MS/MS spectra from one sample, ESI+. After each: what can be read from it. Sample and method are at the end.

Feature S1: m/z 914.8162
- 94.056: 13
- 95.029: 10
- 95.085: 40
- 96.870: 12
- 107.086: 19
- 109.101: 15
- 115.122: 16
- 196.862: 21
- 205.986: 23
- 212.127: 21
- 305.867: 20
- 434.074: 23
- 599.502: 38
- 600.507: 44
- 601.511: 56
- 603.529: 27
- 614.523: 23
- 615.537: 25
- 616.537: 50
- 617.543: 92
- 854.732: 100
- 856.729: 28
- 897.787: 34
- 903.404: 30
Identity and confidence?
Ion C58H108NO6+, likely [M+NH4]+ of C58H104O6; structure open. It comes off at 12.4 min. CE 35.

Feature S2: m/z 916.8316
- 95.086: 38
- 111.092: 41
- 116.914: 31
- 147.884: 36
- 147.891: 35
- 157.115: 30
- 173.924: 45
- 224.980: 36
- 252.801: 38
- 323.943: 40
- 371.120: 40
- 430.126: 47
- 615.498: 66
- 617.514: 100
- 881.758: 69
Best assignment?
Ion formula probably C58H110NO6+. This scan alone may not settle the call. Some main peaks are unassigned, so the spectrum may be mixed. It comes off at 12.4 min. CE 35.

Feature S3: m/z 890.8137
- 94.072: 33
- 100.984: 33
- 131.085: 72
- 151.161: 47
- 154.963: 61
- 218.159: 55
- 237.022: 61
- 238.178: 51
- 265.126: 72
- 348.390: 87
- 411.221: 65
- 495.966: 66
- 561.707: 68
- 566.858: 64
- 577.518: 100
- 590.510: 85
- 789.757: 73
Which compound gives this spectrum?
Ion formula probably C56H108NO6+. This scan alone may not settle the call. It comes off at 12.4 min. CE 35.

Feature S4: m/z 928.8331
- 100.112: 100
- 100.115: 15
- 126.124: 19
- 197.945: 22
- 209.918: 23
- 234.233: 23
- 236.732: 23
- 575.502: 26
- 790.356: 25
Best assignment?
Ion formula probably C59H110NO6+. It comes off at 12.4 min. CE 35.

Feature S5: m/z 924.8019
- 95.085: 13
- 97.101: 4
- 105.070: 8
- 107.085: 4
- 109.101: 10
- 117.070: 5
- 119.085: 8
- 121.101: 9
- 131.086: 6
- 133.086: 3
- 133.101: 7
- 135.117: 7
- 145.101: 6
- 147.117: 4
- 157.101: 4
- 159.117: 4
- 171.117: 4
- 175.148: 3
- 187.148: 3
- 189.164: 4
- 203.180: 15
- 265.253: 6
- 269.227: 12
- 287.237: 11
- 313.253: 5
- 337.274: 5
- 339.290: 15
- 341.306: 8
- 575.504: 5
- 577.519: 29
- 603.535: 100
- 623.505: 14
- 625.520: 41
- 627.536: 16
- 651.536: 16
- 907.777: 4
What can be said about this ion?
Ion formula probably C59H106NO6+. It comes off at 12.4 min. CE 35.
Peaks:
95.085 = C7H11+
105.070 = C8H9+
109.101 = C8H13+
117.070 = C9H9+
119.085 = C9H11+
121.101 = C9H13+
131.086 = C10H11+
133.101 = C10H13+
135.117 = C10H15+
145.101 = C11H13+
171.117 = C13H15+
203.180 = C15H23+
265.253 = C18H33O+
269.227 = C20H29+
287.237 = C20H31O+
313.253 = C22H33O+
337.274 = C21H37O3+
339.290 = C21H39O3+
341.306 = C21H41O3+
575.504 = C37H67O4+
577.519 = C37H69O4+
603.535 = C39H71O4+
623.505 = C41H67O4+
625.520 = C41H69O4+
627.536 = C41H71O4+
651.536 = C43H71O4+

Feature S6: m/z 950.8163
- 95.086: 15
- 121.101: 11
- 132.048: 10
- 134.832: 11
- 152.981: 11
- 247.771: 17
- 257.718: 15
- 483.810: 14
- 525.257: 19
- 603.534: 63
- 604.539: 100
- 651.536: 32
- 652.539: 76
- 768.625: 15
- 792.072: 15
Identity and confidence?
Fragments with one fitting formula: 121.101 C9H13+, 95.086 C7H11+. It comes off at 12.4 min. CE 35.

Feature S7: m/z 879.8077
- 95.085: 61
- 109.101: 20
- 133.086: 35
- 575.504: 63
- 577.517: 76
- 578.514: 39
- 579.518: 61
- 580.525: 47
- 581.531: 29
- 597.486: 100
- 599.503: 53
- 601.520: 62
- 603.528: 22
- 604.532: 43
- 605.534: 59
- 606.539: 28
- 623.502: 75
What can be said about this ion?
Fragments with one fitting formula: 133.086 C6H13O3+, 109.101 C8H13+, 95.085 C7H11+. Often a marker: 133.086 (polyethylene glycol unit); isomers are possible. The spectrum may be mixed. It comes off at 12.4 min. CE 35.

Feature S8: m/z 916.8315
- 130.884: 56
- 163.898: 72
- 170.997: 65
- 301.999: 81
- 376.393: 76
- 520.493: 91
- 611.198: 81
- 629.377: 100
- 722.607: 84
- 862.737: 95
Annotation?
Ion formula probably C58H110NO6+. This scan alone may not settle the call. Some main peaks are unassigned, so the spectrum may be mixed. It comes off at 12.4 min. CE 35.

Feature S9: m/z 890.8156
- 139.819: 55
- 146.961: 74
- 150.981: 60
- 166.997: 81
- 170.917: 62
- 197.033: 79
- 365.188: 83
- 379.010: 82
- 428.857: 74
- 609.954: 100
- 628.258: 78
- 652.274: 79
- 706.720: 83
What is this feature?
Ion formula probably C56H108NO6+. This scan alone may not settle the call. Some main peaks are unassigned, so the spectrum may be mixed. It comes off at 12.4 min. CE 35.

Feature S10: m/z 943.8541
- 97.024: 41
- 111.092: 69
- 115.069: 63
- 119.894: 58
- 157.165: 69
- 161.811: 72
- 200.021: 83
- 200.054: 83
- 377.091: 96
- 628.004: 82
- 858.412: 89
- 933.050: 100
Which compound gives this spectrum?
Ion formula probably C60H112NO6+. The selected precursor is its M+1 isotope peak. It comes off at 12.5 min. CE 35.

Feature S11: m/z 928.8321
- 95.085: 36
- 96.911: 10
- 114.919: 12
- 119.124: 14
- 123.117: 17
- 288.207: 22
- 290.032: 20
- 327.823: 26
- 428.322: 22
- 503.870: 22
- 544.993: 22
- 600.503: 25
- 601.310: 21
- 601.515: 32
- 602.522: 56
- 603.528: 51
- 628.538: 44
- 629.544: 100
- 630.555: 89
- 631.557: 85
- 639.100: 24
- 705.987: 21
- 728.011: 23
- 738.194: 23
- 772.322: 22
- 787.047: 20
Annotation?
Composition C59H110NO6+; not identified further. It comes off at 12.5 min. CE 35.

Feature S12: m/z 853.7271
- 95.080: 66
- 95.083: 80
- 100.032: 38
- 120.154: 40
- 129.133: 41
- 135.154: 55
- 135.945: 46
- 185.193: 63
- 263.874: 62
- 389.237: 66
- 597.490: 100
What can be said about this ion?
Composition C53H98NaO6+; not identified further. This scan alone may not settle the call. Some main peaks are unassigned, so the spectrum may be mixed. It comes off at 12.5 min. CE 35.

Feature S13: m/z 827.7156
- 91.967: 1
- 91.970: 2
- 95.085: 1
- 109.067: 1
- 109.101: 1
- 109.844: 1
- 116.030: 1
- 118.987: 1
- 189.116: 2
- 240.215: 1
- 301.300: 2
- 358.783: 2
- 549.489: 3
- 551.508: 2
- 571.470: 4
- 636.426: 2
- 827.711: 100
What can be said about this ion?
Ion formula probably C53H95O6+. This scan alone may not settle the call. It comes off at 12.5 min. CE 35.

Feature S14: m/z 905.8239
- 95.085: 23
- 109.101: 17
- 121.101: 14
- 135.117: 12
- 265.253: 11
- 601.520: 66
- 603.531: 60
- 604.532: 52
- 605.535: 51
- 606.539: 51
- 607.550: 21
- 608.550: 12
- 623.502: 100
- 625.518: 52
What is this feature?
Fragments with one fitting formula: 135.117 C10H15+, 121.101 C9H13+, 109.101 C8H13+, 95.085 C7H11+. The spectrum may be mixed. It comes off at 12.5 min. CE 35.

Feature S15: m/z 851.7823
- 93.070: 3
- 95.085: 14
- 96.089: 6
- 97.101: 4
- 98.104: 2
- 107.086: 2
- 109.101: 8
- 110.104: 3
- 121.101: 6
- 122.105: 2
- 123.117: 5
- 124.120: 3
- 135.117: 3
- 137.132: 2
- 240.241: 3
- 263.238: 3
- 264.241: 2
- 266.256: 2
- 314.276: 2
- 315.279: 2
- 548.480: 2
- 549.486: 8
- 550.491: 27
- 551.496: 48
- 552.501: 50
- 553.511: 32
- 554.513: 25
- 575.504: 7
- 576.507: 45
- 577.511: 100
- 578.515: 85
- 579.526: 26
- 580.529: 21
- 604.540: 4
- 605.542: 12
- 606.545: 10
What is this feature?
Ion formula probably C52H103N2O6+. Another ion of the same compound would help confirm this. It comes off at 12.5 min. CE 35.

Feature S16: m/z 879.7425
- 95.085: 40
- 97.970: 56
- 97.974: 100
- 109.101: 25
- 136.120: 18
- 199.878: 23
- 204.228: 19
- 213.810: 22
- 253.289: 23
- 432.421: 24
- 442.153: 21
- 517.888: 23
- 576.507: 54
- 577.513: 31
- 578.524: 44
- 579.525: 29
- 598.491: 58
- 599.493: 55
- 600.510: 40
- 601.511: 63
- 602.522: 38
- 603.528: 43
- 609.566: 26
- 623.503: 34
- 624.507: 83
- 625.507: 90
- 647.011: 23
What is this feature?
Ion formula probably C55H100NaO6+. This scan alone may not settle the call. It comes off at 12.5 min. CE 35.

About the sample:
Sample origin: Homo sapiens
Mass spectrometer: Obitrap ID-X Tribrid
Study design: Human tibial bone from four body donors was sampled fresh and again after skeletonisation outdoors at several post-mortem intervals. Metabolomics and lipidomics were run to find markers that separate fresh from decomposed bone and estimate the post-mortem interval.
Material: tibial bone
Time: 2-10 days (fresh, pre-placement)
Decomposition stage: Fresh
Clinical group: deceased body donor
Method: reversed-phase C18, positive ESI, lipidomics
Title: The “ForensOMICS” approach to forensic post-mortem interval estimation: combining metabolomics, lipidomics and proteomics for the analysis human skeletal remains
